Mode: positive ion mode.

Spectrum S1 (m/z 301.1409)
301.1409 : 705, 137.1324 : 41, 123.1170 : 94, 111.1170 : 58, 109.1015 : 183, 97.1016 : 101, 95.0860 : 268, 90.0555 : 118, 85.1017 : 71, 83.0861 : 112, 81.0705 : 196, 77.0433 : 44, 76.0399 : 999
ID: Best ion formula, uncertain: C16H22NaO4+. This scan alone may not settle the call. tR 326 s.

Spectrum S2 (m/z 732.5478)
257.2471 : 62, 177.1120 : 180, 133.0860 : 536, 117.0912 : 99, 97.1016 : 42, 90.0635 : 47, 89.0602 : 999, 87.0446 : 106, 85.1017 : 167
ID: Tentatively CCCCCCCCCCCCOCCOCCOCCOCCOCCOCCOCCOCCOCCOCCOCCOCCO or a related isomer (C36H74O13, [M+NH4]+). Likely class: Organooxygen compounds. tR 330 s.
Peak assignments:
85.1017 = C6H13+
87.0446 = C4H7O2+
89.0602 = C4H9O2+
97.1016 = C7H13+
117.0912 = C6H13O2+
133.0860 = C6H13O3+
177.1120 = C8H17O4+
257.2471 = C16H33O2+
Chance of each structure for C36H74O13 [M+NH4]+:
CCCCCCCCCCCCOCCOCCOCCOCCOCCOCCOCCOCCOCCOCCOCCOCCO, p=0.55
something else, p=0.45

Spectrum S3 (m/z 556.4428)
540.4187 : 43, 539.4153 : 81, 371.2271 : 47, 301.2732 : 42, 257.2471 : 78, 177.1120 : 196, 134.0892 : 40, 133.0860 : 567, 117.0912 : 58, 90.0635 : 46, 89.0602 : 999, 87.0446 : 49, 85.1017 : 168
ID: Tentatively Octaethylene glycol monododecyl ether, CCCCCCCCCCCCOCCOCCOCCOCCOCCOCCOCCOCCO or a related isomer (C28H58O9, [M+NH4]+). tR 331 s.
Peak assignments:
85.1017 = C6H13+
87.0446 = C4H7O2+
89.0602 = C4H9O2+
117.0912 = C6H13O2+
133.0860 = C6H13O3+
177.1120 = C8H17O4+
257.2471 = C16H33O2+
301.2732 = C18H37O3+
371.2271 = C16H35O9+
539.4153 = C28H59O9+ (NH3 lost)
Chance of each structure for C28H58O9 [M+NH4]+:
Octaethylene glycol monododecyl ether, CCCCCCCCCCCCOCCOCCOCCOCCOCCOCCOCCOCCO, p=0.58
something else, p=0.42

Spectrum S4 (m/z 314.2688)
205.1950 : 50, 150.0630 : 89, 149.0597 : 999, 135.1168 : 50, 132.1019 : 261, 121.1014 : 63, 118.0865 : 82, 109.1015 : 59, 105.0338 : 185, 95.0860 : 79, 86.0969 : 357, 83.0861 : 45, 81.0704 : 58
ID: Likely formula C18H35NO3 ([M+H]+, ion C18H36NO3+). tR 325 s.

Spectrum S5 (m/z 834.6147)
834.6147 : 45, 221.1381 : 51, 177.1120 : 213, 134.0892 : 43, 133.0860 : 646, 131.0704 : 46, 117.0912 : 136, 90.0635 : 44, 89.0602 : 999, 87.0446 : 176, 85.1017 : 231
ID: Tentatively CCCCCCCCCCCCCOCCOCCOCCOCCOCCOCCOCCOCCOCCOCCOCCOCCOCCOCCO or a related isomer (C41H84O15, [M+NH4]+). Likely class: Organooxygen compounds. tR 328 s.
Peak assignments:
85.1017 = C6H13+
87.0446 = C4H7O2+
89.0602 = C4H9O2+
117.0912 = C6H13O2+
131.0704 = C6H11O3+
133.0860 = C6H13O3+
177.1120 = C8H17O4+
221.1381 = C10H21O5+
834.6147 = precursor
Chance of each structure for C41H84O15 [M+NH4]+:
CCCCCCCCCCCCCOCCOCCOCCOCCOCCOCCOCCOCCOCCOCCOCCOCCOCCOCCO, p=0.37
CC(C)CCCCCCCCCCOCCOCCOCCOCCOCCOCCOCCOCCOCCOCCOCCOCCOCCOCCO, p=0.05
something else, p=0.58

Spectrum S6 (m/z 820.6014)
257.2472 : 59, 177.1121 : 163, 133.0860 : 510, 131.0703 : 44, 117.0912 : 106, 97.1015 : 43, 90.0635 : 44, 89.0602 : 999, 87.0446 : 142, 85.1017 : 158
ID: Likely formula C40H82O15 ([M+NH4]+, ion C40H86NO15+). tR 328 s.
Peak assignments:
85.1017 = C6H13+
87.0446 = C4H7O2+
89.0602 = C4H9O2+
97.1015 = C7H13+
117.0912 = C6H13O2+
131.0703 = C6H11O3+
133.0860 = C6H13O3+
177.1121 = C8H17O4+
257.2472 = C16H33O2+
Chance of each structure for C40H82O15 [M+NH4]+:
CCCCCCCCCCCCOCCOCCOCCOCCOCCOCCOCCOCCOCCOCCOCCOCCOCCOCCO, p=0.30
something else, p=0.70

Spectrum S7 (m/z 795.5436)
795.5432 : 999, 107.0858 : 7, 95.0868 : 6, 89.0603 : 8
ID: Likely formula C39H80O14 ([M+Na]+, ion C39H80NaO14+). This ion alone may not settle the call. tR 332 s.
Peak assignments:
89.0603 = C4H9O2+
107.0858 = C8H11+
795.5432 = precursor

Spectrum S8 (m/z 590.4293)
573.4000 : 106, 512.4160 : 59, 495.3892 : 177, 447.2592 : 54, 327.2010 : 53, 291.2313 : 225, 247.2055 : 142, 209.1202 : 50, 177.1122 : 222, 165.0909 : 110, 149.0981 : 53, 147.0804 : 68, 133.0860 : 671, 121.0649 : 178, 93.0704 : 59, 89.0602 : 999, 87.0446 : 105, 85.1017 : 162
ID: Tentatively CCCCCCCCCc1ccc(OCCOCCOCCOCCOCCOCCOCCOCCO)cc1 or a related isomer (C31H56O9, [M+NH4]+). tR 327 s.
Peak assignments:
85.1017 = C6H13+
87.0446 = C4H7O2+
93.0704 = C7H9+
121.0649 = C8H9O+
147.0804 = C10H11O+
165.0909 = C10H13O2+
247.2055 = C17H27O+
291.2313 = C19H31O2+
327.2010 = C14H31O8+
447.2592 = C22H39O9+
495.3892 = C26H55O8+ (C5H5NO lost)
573.4000 = C31H57O9+ (NH3 lost)
Chance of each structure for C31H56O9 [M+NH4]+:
CCCCCCCCCc1ccc(OCCOCCOCCOCCOCCOCCOCCOCCO)cc1, p=0.34
CCCCCCCCCc1ccccc1OCCOCCOCCOCCOCCOCCOCCOCCO, p=0.07
CCCCCCC(C)(C)c1ccc(OCCOCCOCCOCCOCCOCCOCCOCCO)cc1, p=0.04
something else, p=0.55

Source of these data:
Listed for the study as a whole: Homo sapiens, environmental samples
Mass spectrometer: Orbitrap (Q-Exactive)
Study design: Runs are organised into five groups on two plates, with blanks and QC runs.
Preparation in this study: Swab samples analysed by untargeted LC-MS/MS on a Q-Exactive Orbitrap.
This injection: material: swab
MassIVE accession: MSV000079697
